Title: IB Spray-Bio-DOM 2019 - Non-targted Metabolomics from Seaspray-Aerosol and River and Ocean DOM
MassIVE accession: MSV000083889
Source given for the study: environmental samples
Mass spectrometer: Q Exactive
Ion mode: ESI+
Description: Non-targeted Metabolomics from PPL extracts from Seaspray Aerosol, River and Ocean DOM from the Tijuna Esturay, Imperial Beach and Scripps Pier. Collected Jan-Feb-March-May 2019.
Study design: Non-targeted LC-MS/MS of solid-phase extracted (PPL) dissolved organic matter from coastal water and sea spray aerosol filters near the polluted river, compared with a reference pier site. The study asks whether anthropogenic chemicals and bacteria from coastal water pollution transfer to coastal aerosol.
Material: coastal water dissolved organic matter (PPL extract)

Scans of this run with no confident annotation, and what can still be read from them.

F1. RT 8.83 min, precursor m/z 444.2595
117.0547 | 100 "C5H9O3+" / 121.0650 | 39 "C8H9O+" / 165.0912 | 30 "C10H13O2+" / 139.1118 | 27 "C9H15O+" /
183.1374 | 26 "C11H19O2+" / 93.0700 | 24 "C7H9+" / 271.1547 | 23 "C14H23O5+ (loss of C8H15NO3)" / 349.2019 | 22 "C20H29O5+ (loss of C2H9NO3)" /
409.2216 | 19 "C22H33O7+ (loss of H2O + NH3)" / 99.0442 | 18 "C5H7O2+"
Identity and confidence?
Best ion formula, uncertain: C22H38NO8+. Confidence 0.72.

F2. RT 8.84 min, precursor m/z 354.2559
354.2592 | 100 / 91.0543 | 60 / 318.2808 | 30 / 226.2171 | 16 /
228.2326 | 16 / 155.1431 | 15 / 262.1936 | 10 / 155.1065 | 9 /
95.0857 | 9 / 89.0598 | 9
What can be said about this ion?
By mass alone: 155.1431 C10H19O+, 95.0857 C7H11+, 91.0543 C7H7+, 89.0598 C4H9O2+. Possible markers: 91.0543 (benzyl or tropylium).

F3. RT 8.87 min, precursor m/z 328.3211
328.3210 | 100 "C20H42NO2+ (precursor)" / 158.1176 | 49 "C8H16NO2+ (loss of C12H26)" / 176.1281 | 15 / 140.1069 | 13 "C8H14NO+ (loss of C12H28O)" /
310.2377 | 6 / 95.0855 | 3 "C7H11+" / 158.1903 | 3 "C10H24N+ (loss of C10H18O2)" / 81.0700 | 3 "C6H9+" /
216.1959 | 3 "C12H26NO2+ (loss of C8H16)" / 123.0804 | 2 "C8H11O+"
Annotation?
Likely formula C20H42NO2 ([M]+, ion C20H42NO2+). Confidence 0.79.
Structure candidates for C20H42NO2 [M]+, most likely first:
- CCCCCCCC[N+](C)(C)CCCCCCCCCC(=O)O (in silico) (17%)
- not listed (83%)

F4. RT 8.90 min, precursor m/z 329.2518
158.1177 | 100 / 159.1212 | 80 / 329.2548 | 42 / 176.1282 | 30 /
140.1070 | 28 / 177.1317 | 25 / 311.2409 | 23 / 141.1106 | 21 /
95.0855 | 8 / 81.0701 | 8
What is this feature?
[M+H]+ of C18H33NO4; probably CC(C)CC1NC(=O)CCCCCCCC(C)OC(=O)CC1O or a near isomer. The selected precursor is its M+1 isotope peak. Confidence 0.70.

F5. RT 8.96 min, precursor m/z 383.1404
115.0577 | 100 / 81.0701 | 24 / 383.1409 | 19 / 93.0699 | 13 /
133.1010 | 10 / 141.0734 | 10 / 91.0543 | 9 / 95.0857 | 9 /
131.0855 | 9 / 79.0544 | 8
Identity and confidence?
By mass alone: 133.1010 C10H13+, 131.0855 C10H11+, 95.0857 C7H11+, 93.0699 C7H9+, 91.0543 C7H7+, 81.0701 C6H9+, 79.0544 C6H7+.

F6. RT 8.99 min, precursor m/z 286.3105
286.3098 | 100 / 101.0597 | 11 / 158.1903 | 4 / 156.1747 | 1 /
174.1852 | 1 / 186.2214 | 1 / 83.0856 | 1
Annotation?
Best ion formula, uncertain: C18H40NO+.

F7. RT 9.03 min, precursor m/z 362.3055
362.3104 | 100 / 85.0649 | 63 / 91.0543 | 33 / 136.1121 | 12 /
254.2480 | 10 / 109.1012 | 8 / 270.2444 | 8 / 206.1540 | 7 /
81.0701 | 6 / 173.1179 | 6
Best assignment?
Ranked ion formulas (unconfirmed): C23H40NO2+, score 0.86. If right, neutral C23H39NO2, [M+H]+. Assuming C23H40NO2+: main product ions: 254.2480 C16H32NO+, 206.1540 C13H20NO+, 136.1121 C9H14N+, 109.1012 C8H13+, 91.0543 C7H7+, 85.0649 C5H9O+, 81.0701 C6H9+.

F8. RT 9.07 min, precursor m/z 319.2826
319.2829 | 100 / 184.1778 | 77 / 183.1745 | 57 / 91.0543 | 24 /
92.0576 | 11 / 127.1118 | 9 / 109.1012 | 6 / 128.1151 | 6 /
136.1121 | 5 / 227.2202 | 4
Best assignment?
Best ion formula, uncertain: C21H36NO+. The selected precursor is its M+1 isotope peak. Confidence 0.81.

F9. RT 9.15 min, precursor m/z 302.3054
302.3055 | 100 "C18H40NO2+ (precursor)" / 85.0649 | 87 "C5H9O+" / 117.0910 | 11 "C6H13O2+ (loss of C12H27N)" / 186.2217 | 7 "C12H28N+ (loss of C6H12O2)"
What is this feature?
Best ion formula, uncertain: C18H40NO2+. Confidence 0.89.

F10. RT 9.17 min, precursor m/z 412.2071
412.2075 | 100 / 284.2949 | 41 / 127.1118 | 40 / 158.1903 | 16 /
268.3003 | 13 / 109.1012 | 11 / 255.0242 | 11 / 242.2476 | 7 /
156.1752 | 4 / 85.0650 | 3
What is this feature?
By mass alone: 158.1903 C10H24N+, 156.1752 C10H22N+, 127.1118 C8H15O+, 109.1012 C8H13+, 85.0650 C5H9O+.

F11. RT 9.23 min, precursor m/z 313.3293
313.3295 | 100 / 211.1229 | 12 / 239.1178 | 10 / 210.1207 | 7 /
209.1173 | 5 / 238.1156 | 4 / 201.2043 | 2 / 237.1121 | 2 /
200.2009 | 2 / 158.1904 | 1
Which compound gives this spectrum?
Not annotated.

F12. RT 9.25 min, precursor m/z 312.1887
210.1206 | 100 "C8H17N3NaO2+ (loss of C5H10O2)" / 238.1156 | 76 "C9H17N3NaO3+ (loss of C4H10O)" / 209.1173 | 42 "C12H17O3+ (loss of CH10N3NaO)" / 237.1122 | 23 /
200.2009 | 15 "C12H26NO+ (loss of CHN2NaO3)" / 158.1903 | 12 "C10H24N+ (loss of C3H3N2NaO4)" / 256.1261 | 9 "C9H19N3NaO4+ (loss of C4H8)" / 294.1783 | 8 "C13H25N3NaO3+ (loss of H2O)" /
153.0546 | 7 "C8H9O3+ (loss of C5H18N3NaO)" / 182.1257 | 5 "C7H17N3NaO+ (loss of C6H10O3)"
Which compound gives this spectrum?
Best ion formula, uncertain: C13H27N3NaO4+. Confidence 0.65.

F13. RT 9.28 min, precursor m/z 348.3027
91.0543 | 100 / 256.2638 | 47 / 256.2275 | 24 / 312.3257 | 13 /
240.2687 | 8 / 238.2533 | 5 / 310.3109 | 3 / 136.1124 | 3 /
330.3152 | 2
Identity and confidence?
Mass differences fit HCl to 312.3257. By mass alone: 91.0543 C7H7+. Possible markers: 91.0543 (benzyl or tropylium).

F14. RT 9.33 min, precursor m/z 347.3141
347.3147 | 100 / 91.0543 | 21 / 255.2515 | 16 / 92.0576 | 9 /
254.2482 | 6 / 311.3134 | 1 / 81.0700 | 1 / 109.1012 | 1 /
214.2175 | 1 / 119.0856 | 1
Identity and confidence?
Ion formula C23H40NO+; adduct and structure open. The selected precursor is its M+1 isotope peak. Confidence 0.98.

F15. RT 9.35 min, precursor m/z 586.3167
135.0806 | 100 "C9H11O+" / 107.0492 | 31 "C7H7O+" / 586.3204 | 21 "C36H44NO6+ (precursor)" / 95.0492 | 7 "C6H7O+" /
101.0596 | 7 "C5H9O2+" / 133.1011 | 5 "C10H13+" / 200.2384 | 4 "C13H30N+" / 191.9072 | 4 /
159.1169 | 4 / 96.9939 | 3
Which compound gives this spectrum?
Best ion formula, uncertain: C36H44NO6+. This scan alone may not settle the call. Confidence 0.72.

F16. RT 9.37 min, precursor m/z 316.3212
316.3210 | 100 "C19H42NO2+ (precursor)" / 91.0543 | 29 / 101.0961 | 12 "C6H13O+" / 99.0805 | 10 "C6H11O+" /
81.0701 | 10 "C6H9+" / 95.0856 | 9 "C7H11+" / 245.2266 | 7 / 224.2013 | 7 /
131.1067 | 7 "C7H15O2+ (loss of C12H27N)" / 109.1013 | 7 "C8H13+"
What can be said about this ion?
Best ion formula, uncertain: C19H42NO2+. Confidence 0.72.

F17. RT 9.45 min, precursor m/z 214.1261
102.0009 | 100 "C3H4NOS+ (loss of C8H16)" / 214.1262 | 37 "C11H20NOS+ (precursor)"
Identity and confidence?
[M+H]+ of C11H19NOS, probably Octhilinone, CCCCCCCCn1sccc1=O. This scan alone may not settle the call. Confidence 0.86.
Structure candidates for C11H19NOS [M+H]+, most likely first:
- Octhilinone, CCCCCCCCn1sccc1=O (86%)
- not listed (14%)

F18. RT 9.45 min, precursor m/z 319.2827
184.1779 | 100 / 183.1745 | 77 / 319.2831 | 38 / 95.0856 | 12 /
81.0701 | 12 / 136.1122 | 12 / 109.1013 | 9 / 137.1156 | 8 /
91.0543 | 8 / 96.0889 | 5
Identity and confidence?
Likely formula C21H36NO ([M]+, ion C21H36NO+). The selected precursor is its M+1 isotope peak. Confidence 0.74.

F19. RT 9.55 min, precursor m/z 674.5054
117.0911 | 100 "C6H13O2+" / 115.0757 | 26 "C6H11O2+" / 175.1333 | 25 "C9H19O3+" / 230.2482 | 18 "C14H32NO+" /
97.0650 | 10 "C6H9O+" / 233.1756 | 7 "C12H25O4+" / 505.9228 | 6 / 125.8407 | 5 /
188.0493 | 5 / 169.1539 | 4
What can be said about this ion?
[M+NH4]+ of C33H68O12; best candidate, uncertain: PPG (11), CC(O)COC(C)COC(C)COC(C)COC(C)COC(C)COC(C)COC(C)COC(C)COC(C)COC(C)CO. Class: Organooxygen compounds. Confidence 0.69.
Structure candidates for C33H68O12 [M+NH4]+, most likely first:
- PPG (11), CC(O)COC(C)COC(C)COC(C)COC(C)COC(C)COC(C)COC(C)COC(C)COC(C)COC(C)CO (69%)
- not listed (31%)

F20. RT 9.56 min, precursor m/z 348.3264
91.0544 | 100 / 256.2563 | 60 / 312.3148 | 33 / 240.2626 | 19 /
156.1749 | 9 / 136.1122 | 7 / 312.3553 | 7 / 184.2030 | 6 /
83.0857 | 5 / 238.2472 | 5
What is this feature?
Ion formula C23H42NO+; adduct and structure open.

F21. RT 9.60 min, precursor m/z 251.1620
251.1624 | 100 "C13H24NaO3+ (precursor)" / 219.1382 | 19 / 173.1328 | 15 "C13H17+ (loss of H7NaO3)" / 145.1013 | 5 "C11H13+ (loss of C2H11NaO3)" /
191.1432 | 5 "C13H19O+ (loss of H5NaO2)" / 131.0855 | 4 "C10H11+ (loss of C3H13NaO3)" / 107.0857 | 3 "C8H11+ (loss of C5H13NaO3)" / 119.0858 | 3 "C9H11+ (loss of C4H13NaO3)" /
191.1066 | 3 / 121.1015 | 3 "C9H13+ (loss of C4H11NaO3)"
What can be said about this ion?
Likely formula C13H24O3 ([M+Na]+, ion C13H24NaO3+). Another ion of the same compound would help confirm this. Confidence 0.93.

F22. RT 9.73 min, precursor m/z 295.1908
221.1175 | 100 "C13H17O3+ (loss of C4H10O)" / 85.0286 | 88 "C4H5O2+" / 175.1120 | 53 "C12H15O+ (loss of C5H12O3)" / 193.1225 | 35 "C12H17O2+ (loss of C5H10O2)" /
101.0235 | 27 "C4H5O3+ (loss of C13H22O)" / 139.1118 | 24 "C9H15O+ (loss of C8H12O3)" / 161.0962 | 23 "C11H13O+ (loss of C6H14O3)" / 203.1069 | 20 /
133.1013 | 20 "C10H13+ (loss of C7H14O4)" / 239.1279 | 18 "C13H19O4+ (loss of C4H8)"
What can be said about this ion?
Likely formula C17H26O4 ([M+H]+, ion C17H27O4+). Confidence 0.85.

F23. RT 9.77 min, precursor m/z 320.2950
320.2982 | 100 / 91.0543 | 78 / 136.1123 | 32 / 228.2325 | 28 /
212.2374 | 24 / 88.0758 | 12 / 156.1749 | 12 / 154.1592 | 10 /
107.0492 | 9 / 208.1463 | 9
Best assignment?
Ranked ion formulas (unconfirmed): C21H38NO+, score 0.89. If right, neutral C21H37NO, [M+H]+. Assuming C21H38NO+: assigned ions: 228.2325 C14H30NO+, 212.2374 C14H30N+, 156.1749 C10H22N+, 154.1592 C10H20N+, 136.1123 C9H14N+, 107.0492 C7H7O+, 91.0543 C7H7+, 88.0758 C4H10NO+.

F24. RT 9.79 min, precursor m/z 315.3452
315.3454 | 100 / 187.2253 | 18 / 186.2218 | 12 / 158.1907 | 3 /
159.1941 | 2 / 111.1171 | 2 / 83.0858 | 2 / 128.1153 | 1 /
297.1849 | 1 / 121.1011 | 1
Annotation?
Best ion formula, uncertain: C20H44NO+. The selected precursor is its M+1 isotope peak.

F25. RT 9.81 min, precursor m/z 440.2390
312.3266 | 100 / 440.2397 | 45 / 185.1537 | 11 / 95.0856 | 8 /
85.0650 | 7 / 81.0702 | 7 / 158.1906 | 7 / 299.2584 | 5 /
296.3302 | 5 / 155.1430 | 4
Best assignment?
By mass alone: 158.1906 C10H24N+, 95.0856 C7H11+, 85.0650 C5H9O+, 81.0702 C6H9+.

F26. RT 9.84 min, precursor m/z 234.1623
234.1625 | 100 "C12H25ClNO+ (precursor)" / 163.1484 | 73 / 83.0858 | 46 "C6H11+ (loss of C6H14ClNO)" / 97.1013 | 35 "C7H13+ (loss of C5H12ClNO)" /
181.1589 | 33 / 107.0856 | 31 "C8H11+ (loss of C4H14ClNO)" / 81.0701 | 29 "C6H9+ (loss of C6H16ClNO)" / 198.1855 | 26 "C12H24NO+ (loss of HCl)" /
121.1013 | 24 "C9H13+ (loss of C3H12ClNO)" / 95.0857 | 20 "C7H11+ (loss of C5H14ClNO)"
Annotation?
Best ion formula, uncertain: C12H25ClNO+. Confidence 0.79.

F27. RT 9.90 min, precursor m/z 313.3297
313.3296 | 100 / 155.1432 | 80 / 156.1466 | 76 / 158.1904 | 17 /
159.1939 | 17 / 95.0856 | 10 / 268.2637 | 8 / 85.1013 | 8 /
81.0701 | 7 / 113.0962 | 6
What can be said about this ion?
Best ion formula, uncertain: C20H42NO+. The selected precursor is its M+1 isotope peak. Confidence 0.89.

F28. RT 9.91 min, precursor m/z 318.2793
318.2795 | 100 "C21H36NO+ (precursor)" / 91.0543 | 39 "C7H7+" / 226.2169 | 38 "C14H28NO+ (loss of C7H8)" / 84.0810 | 13 "C5H10N+" /
171.1001 | 6 / 183.1745 | 5 "C12H23O+ (loss of C9H13N)" / 217.1052 | 5 / 198.2222 | 3 "C13H28N+ (loss of C8H8O)" /
95.0855 | 3 "C7H11+" / 100.0756 | 3 "C5H10NO+"
Identity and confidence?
Likely formula C21H36NO ([M]+, ion C21H36NO+). Class: Benzene and substituted derivatives. Confidence 0.80.
Structure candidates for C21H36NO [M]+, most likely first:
- CCCCCCC(=O)CCCCC[N+](C)(C)Cc1ccccc1 (in silico) (18%)
- not listed (82%)

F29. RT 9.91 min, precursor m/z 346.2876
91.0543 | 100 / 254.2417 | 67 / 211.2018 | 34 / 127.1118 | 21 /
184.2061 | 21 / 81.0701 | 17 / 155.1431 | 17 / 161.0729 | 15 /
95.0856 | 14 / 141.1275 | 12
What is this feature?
By mass alone: 155.1431 C10H19O+, 141.1275 C9H17O+, 127.1118 C8H15O+, 95.0856 C7H11+, 91.0543 C7H7+, 81.0701 C6H9+. Possible markers: 91.0543 (benzyl or tropylium).

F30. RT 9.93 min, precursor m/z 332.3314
332.3315 | 100 "C23H42N+ (precursor)" / 91.0544 | 36 "C7H7+" / 240.2689 | 24 "C16H34N+ (loss of C7H8)" / 229.2360 | 19 /
228.2327 | 6 / 149.0599 | 4 / 243.2517 | 3 / 215.2205 | 3 /
159.1944 | 2 / 157.1785 | 2
Identity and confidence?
[M]+ of C23H42N; a weak lead is Benzyl-dimethyl-tetradecylammonium, CCCCCCCCCCCCCC[N+](C)(C)Cc1ccccc1 or something close to it. Class: Benzene and substituted derivatives. This scan alone may not settle the call. Confidence 0.67.
Structure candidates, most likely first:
- Benzyl-dimethyl-tetradecylammonium, CCCCCCCCCCCCCC[N+](C)(C)Cc1ccccc1 as [M]+ (67%)
- N-benzylhexadecan-1-amine, CCCCCCCCCCCCCCCCNCc1ccccc1 as [M+H]+ (4%)
- not listed (29%)
